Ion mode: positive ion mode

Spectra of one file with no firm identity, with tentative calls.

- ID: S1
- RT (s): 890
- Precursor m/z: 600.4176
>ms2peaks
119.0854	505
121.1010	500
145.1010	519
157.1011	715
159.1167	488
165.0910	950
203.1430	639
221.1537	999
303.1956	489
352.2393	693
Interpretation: Low-mass fragments fit 165.0910 C10H13O2+, 159.1167 C12H15+, 157.1011 C12H13+, 145.1010 C11H13+, 121.1010 C9H13+, 119.0854 C9H11+. Ranked ion formulas (unconfirmed): C36H59NO4P+ (score 0.15, explains 100%). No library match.

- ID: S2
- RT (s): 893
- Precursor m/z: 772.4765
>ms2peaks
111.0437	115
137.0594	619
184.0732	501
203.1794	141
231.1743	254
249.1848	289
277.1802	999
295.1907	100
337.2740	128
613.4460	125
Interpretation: Low-mass fragments fit 111.0437 C6H7O2+. No confident formula. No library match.

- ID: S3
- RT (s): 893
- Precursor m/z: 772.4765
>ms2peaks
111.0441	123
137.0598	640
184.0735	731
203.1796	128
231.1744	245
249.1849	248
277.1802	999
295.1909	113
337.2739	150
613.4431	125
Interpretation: Low-mass fragments fit 137.0598 C8H9O2+, 111.0441 C6H7O2+. No confident formula. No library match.

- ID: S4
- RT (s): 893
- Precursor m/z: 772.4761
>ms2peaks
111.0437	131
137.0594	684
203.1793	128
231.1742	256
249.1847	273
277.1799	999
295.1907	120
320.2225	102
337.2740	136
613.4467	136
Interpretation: Low-mass fragments fit 111.0437 C6H7O2+. No confident formula. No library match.

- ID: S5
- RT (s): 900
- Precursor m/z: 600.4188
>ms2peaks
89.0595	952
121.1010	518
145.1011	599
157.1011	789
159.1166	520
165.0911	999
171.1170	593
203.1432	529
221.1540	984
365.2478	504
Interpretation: Low-mass fragments fit 171.1170 C13H15+, 165.0911 C10H13O2+, 159.1166 C12H15+, 157.1011 C12H13+, 145.1011 C11H13+, 121.1010 C9H13+, 89.0595 C4H9O2+. No confident formula. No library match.

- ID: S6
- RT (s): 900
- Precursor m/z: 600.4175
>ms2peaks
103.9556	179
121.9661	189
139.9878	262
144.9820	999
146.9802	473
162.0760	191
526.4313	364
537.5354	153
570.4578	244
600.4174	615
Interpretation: Low-mass fragments fit 162.0760 C6H12NO4+. No confident formula. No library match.

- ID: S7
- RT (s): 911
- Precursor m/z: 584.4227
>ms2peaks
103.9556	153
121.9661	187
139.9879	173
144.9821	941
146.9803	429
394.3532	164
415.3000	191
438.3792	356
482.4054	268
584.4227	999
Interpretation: No confident formula. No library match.

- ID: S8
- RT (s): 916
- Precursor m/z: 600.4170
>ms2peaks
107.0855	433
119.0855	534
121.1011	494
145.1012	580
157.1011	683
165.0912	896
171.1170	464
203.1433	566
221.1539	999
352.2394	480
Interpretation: Low-mass fragments fit 171.1170 C13H15+, 165.0912 C10H13O2+, 157.1011 C12H13+, 145.1012 C11H13+, 121.1011 C9H13+, 119.0855 C9H11+, 107.0855 C8H11+. No confident formula. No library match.

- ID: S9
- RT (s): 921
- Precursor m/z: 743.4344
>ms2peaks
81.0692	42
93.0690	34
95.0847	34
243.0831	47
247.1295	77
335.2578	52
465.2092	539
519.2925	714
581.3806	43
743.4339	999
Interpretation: Low-mass fragments fit 81.0692 C6H9+. Ranked ion formulas (unconfirmed): C40H64NaO11+ (score 0.22, explains 79%). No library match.

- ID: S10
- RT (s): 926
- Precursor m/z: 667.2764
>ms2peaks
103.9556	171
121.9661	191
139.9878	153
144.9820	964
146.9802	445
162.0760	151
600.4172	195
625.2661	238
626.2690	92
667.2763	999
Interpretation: Tentative composition C37H39N4O8+. This scan alone may not settle the call.

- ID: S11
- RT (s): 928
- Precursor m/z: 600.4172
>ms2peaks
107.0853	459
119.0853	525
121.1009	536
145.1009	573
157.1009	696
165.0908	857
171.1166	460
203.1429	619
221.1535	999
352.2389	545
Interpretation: Low-mass fragments fit 171.1166 C13H15+, 165.0908 C10H13O2+, 157.1009 C12H13+, 145.1009 C11H13+, 121.1009 C9H13+, 119.0853 C9H11+, 107.0853 C8H11+. Ranked ion formulas (unconfirmed): C36H59NO4P+ (score 0.09, explains 100%). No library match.

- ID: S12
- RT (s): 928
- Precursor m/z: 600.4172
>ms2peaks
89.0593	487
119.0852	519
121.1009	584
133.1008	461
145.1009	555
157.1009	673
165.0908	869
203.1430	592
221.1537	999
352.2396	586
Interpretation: Low-mass fragments fit 157.1009 C12H13+, 145.1009 C11H13+, 133.1008 C10H13+, 121.1009 C9H13+, 119.0852 C9H11+, 89.0593 C4H9O2+. No confident formula. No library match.

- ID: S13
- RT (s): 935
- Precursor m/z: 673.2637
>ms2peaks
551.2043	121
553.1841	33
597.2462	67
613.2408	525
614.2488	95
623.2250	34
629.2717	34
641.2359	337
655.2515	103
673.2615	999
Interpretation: Tentative composition C37H38N4NaO7+.
Peaks: m/z 597.2462 C35H34N4NaO4+ loss of C2H4O3; m/z 613.2408 C35H34N4NaO5+ loss of C2H4O2; m/z 629.2717 C36H38N4NaO5+ loss of CO2; m/z 641.2359 C36H34N4NaO6+ loss of CH4O; m/z 655.2515 C37H36N4NaO6+ loss of H2O; m/z 673.2615 C37H38N4NaO7+ precursor
Structure candidates for C37H38N4O7 [M+Na]+, most likely first: C=CC1=C(C)C2=NC1=CC1=NC(=CC3=NC4=C(C5=NC(=C2)C(C)C5CCC(=O)OC)C(OC)(C(=O)OC)OC(=O)C4=C3C)C(CC)=C1C: 0.09; C=CC1=C(C)C2=NC1=CC1=NC(=CC3=NC4=C(C5=NC(=C2)C(C)C5CCC(=O)OCC)C(O)(C(=O)OC)OC(=O)C4=C3C)C(CC)=C1C (in silico): 0.08; Petasiphyll A, C=Cc1c(C)c2cc3nc(c4c5[nH]c(cc6nc(cc1[nH]2)C(C=O)=C6CC)c(C)c5C(=O)C4(OC)C(=O)OC)C(CCC(=O)OC)C3C: 0.04; not listed: 0.79

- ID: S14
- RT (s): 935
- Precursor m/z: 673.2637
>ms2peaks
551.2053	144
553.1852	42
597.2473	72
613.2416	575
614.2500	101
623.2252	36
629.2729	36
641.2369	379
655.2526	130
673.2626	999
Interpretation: Tentative composition C37H38N4NaO7+.
Peaks: m/z 613.2416 C35H34N4NaO5+ loss of C2H4O2; m/z 629.2729 C36H38N4NaO5+ loss of CO2; m/z 641.2369 C36H34N4NaO6+ loss of CH4O; m/z 655.2526 C37H36N4NaO6+ loss of H2O; m/z 673.2626 C37H38N4NaO7+ precursor
Structure candidates for C37H38N4O7 [M+Na]+, most likely first: C=CC1=C(C)C2=NC1=CC1=NC(=CC3=NC4=C(C5=NC(=C2)C(C)C5CCC(=O)OC)C(OC)(C(=O)OC)OC(=O)C4=C3C)C(CC)=C1C: 0.09; C=CC1=C(C)C2=NC1=CC1=NC(=CC3=NC4=C(C5=NC(=C2)C(C)C5CCC(=O)OCC)C(O)(C(=O)OC)OC(=O)C4=C3C)C(CC)=C1C (in silico): 0.08; Petasiphyll A, C=Cc1c(C)c2cc3nc(c4c5[nH]c(cc6nc(cc1[nH]2)C(C=O)=C6CC)c(C)c5C(=O)C4(OC)C(=O)OC)C(CCC(=O)OC)C3C: 0.04; not listed: 0.79

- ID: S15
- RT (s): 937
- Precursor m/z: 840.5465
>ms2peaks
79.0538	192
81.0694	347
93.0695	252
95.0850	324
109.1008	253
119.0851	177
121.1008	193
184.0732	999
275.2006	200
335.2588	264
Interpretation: Low-mass fragments fit 121.1008 C9H13+, 119.0851 C9H11+, 109.1008 C8H13+, 95.0850 C7H11+, 93.0695 C7H9+, 81.0694 C6H9+, 79.0538 C6H7+. No confident formula. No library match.

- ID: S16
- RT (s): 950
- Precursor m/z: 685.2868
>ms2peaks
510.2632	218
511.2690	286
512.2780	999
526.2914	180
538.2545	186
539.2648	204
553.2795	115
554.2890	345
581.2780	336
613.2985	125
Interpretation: Ranked ion formulas (unconfirmed): C31H50NaO13S+ (score 0.55, explains 88%); C34H47ClN2NaO9+ (score 0.11, explains 88%). Top candidate: [M+Na]+ of C31H50O13S. Under C31H50NaO13S+: fragments: 613.2985 C29H50NaO10S+, 581.2780 C30H45O9S+, 553.2795 C27H46NaO8S+. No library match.

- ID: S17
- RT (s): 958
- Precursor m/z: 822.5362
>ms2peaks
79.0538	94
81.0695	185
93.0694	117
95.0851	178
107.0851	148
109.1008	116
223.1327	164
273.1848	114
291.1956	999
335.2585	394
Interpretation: C45H76NO12+; most likely C45H72O12 as [M+NH4]+. No structure assigned.
Peaks: m/z 79.0538 C6H7+; m/z 81.0695 C6H9+; m/z 93.0694 C7H9+; m/z 95.0851 C7H11+; m/z 107.0851 C8H11+; m/z 109.1008 C8H13+; m/z 223.1327 C13H19O3+; m/z 273.1848 C18H25O2+; m/z 291.1956 C18H27O3+; m/z 335.2585 C21H35O3+

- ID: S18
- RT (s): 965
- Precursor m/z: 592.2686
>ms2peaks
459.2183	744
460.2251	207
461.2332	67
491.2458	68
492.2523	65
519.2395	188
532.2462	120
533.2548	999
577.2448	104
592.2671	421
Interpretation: Precursor loses C2H4O2 to 532.2462, C5H8O4 to 460.2251. No confident formula. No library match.

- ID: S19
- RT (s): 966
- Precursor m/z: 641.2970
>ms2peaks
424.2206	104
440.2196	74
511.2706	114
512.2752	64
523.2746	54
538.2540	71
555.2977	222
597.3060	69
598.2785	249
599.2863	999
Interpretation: No confident formula. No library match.

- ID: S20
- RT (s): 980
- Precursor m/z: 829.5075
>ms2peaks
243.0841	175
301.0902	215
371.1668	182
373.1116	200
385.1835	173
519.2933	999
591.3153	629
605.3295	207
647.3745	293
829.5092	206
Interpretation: No confident formula. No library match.

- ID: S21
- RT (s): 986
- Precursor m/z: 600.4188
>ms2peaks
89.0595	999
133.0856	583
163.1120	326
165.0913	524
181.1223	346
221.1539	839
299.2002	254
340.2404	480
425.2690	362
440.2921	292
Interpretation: Low-mass fragments fit 165.0913 C10H13O2+, 163.1120 C11H15O+, 133.0856 C6H13O3+, 89.0595 C4H9O2+. No confident formula. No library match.

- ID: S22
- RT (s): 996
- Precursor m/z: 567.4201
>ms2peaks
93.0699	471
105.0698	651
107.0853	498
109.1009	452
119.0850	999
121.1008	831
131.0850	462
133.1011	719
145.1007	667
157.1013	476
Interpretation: Tentative composition C40H55O2+.
Peaks: m/z 93.0699 C7H9+; m/z 105.0698 C8H9+; m/z 107.0853 C8H11+; m/z 109.1009 C8H13+; m/z 119.0850 C9H11+; m/z 121.1008 C9H13+; m/z 131.0850 C10H11+; m/z 133.1011 C10H13+; m/z 145.1007 C11H13+; m/z 157.1013 C12H13+

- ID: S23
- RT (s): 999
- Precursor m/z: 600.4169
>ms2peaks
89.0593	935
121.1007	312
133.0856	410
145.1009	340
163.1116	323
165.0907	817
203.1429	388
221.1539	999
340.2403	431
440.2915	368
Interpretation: Low-mass fragments fit 163.1116 C11H15O+, 145.1009 C11H13+, 133.0856 C6H13O3+, 121.1007 C9H13+, 89.0593 C4H9O2+. No confident formula. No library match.

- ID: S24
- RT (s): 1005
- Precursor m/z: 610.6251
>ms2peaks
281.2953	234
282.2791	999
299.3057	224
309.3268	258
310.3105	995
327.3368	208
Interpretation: Ranked ion formulas (unconfirmed): C38H80N3O2+ (score 0.86, explains 89%). Top candidate: [M+H]+ of C38H79N3O2. Under C38H80N3O2+: peaks explained: 327.3368 C20H43N2O+, 310.3105 C20H40NO+, 309.3268 C20H41N2+, 299.3057 C18H39N2O+, 282.2791 C18H36NO+, 281.2953 C18H37N2+. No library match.

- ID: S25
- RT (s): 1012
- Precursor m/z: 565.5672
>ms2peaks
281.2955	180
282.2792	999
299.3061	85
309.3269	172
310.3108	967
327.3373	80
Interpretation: Likely N-[2-(hexadecanoylamino)ethyl]octadecanamide, CCCCCCCCCCCCCCCCCC(=O)NCCNC(=O)CCCCCCCCCCCCCCC or a close isomer (C36H72N2O2, [M+H]+).
Peaks: m/z 281.2955 C18H37N2+; m/z 282.2792 C18H36NO+; m/z 299.3061 C18H39N2O+; m/z 309.3269 C20H41N2+; m/z 310.3108 C20H40NO+; m/z 327.3373 C20H43N2O+
Structure candidates for C36H72N2O2 [M+H]+, most likely first: N-[2-(hexadecanoylamino)ethyl]octadecanamide, CCCCCCCCCCCCCCCCCC(=O)NCCNC(=O)CCCCCCCCCCCCCCC: 0.73; not listed: 0.27

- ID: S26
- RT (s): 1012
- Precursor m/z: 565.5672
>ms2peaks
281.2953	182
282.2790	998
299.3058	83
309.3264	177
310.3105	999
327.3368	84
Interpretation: Likely N-[2-(hexadecanoylamino)ethyl]octadecanamide, CCCCCCCCCCCCCCCCCC(=O)NCCNC(=O)CCCCCCCCCCCCCCC or a close isomer (C36H72N2O2, [M+H]+).
Peaks: m/z 281.2953 C18H37N2+; m/z 282.2790 C18H36NO+; m/z 299.3058 C18H39N2O+; m/z 309.3264 C20H41N2+; m/z 310.3105 C20H40NO+; m/z 327.3368 C20H43N2O+
Structure candidates for C36H72N2O2 [M+H]+, most likely first: N-[2-(hexadecanoylamino)ethyl]octadecanamide, CCCCCCCCCCCCCCCCCC(=O)NCCNC(=O)CCCCCCCCCCCCCCC: 0.73; not listed: 0.27

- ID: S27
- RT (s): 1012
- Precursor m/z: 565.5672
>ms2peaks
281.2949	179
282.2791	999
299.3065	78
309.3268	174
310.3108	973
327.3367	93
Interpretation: Likely N-[2-(hexadecanoylamino)ethyl]octadecanamide, CCCCCCCCCCCCCCCCCC(=O)NCCNC(=O)CCCCCCCCCCCCCCC or a close isomer (C36H72N2O2, [M+H]+).
Peaks: m/z 281.2949 C18H37N2+; m/z 282.2791 C18H36NO+; m/z 309.3268 C20H41N2+; m/z 310.3108 C20H40NO+; m/z 327.3367 C20H43N2O+
Structure candidates for C36H72N2O2 [M+H]+, most likely first: N-[2-(hexadecanoylamino)ethyl]octadecanamide, CCCCCCCCCCCCCCCCCC(=O)NCCNC(=O)CCCCCCCCCCCCCCC: 0.73; not listed: 0.27

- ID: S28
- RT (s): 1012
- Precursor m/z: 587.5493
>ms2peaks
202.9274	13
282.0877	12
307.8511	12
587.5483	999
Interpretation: Composition C36H72N2NaO2+; not identified further. This ion alone may not settle the call.

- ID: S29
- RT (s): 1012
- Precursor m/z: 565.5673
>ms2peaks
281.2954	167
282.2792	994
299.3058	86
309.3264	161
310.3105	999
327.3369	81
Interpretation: Likely N-[2-(hexadecanoylamino)ethyl]octadecanamide, CCCCCCCCCCCCCCCCCC(=O)NCCNC(=O)CCCCCCCCCCCCCCC or a close isomer (C36H72N2O2, [M+H]+).
Peaks: m/z 281.2954 C18H37N2+; m/z 282.2792 C18H36NO+; m/z 299.3058 C18H39N2O+; m/z 309.3264 C20H41N2+; m/z 310.3105 C20H40NO+; m/z 327.3369 C20H43N2O+
Structure candidates for C36H72N2O2 [M+H]+, most likely first: N-[2-(hexadecanoylamino)ethyl]octadecanamide, CCCCCCCCCCCCCCCCCC(=O)NCCNC(=O)CCCCCCCCCCCCCCC: 0.73; not listed: 0.27

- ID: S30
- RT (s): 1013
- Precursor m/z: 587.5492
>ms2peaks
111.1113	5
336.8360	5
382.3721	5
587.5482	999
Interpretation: Composition C36H72N2NaO2+; not identified further. This ion alone may not settle the call.

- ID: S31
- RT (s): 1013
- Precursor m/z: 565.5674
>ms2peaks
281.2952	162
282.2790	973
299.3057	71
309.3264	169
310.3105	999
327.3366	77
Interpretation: Likely N-[2-(hexadecanoylamino)ethyl]octadecanamide, CCCCCCCCCCCCCCCCCC(=O)NCCNC(=O)CCCCCCCCCCCCCCC or a close isomer (C36H72N2O2, [M+H]+). Likely class: Fatty Acyls.
Peaks: m/z 281.2952 C18H37N2+; m/z 282.2790 C18H36NO+; m/z 299.3057 C18H39N2O+; m/z 309.3264 C20H41N2+; m/z 310.3105 C20H40NO+; m/z 327.3366 C20H43N2O+
Structure candidates for C36H72N2O2 [M+H]+, most likely first: N-[2-(hexadecanoylamino)ethyl]octadecanamide, CCCCCCCCCCCCCCCCCC(=O)NCCNC(=O)CCCCCCCCCCCCCCC: 0.73; not listed: 0.27

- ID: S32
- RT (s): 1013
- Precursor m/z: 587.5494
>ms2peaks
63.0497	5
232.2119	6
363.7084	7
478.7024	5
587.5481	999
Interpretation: Composition C36H72N2NaO2+; not identified further. This ion alone may not settle the call.

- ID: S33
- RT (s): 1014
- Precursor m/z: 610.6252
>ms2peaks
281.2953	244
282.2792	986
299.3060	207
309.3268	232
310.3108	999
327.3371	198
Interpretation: Ranked ion formulas (unconfirmed): C38H80N3O2+ (score 0.85, explains 94%). Top candidate: [M+H]+ of C38H79N3O2. Under C38H80N3O2+: peaks explained: 327.3371 C20H43N2O+, 310.3108 C20H40NO+, 309.3268 C20H41N2+, 299.3060 C18H39N2O+, 282.2792 C18H36NO+, 281.2953 C18H37N2+. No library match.

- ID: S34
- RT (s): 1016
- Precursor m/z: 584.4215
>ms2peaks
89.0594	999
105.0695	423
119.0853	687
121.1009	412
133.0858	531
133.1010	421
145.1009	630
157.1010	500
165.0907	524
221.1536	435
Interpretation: Low-mass fragments fit 157.1010 C12H13+, 145.1009 C11H13+, 133.1010 C10H13+, 133.0858 C6H13O3+, 121.1009 C9H13+, 119.0853 C9H11+, 105.0695 C8H9+, 89.0594 C4H9O2+. Ranked ion formulas (unconfirmed): C29H64NO6P2+ (score 0.16, explains 100%). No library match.
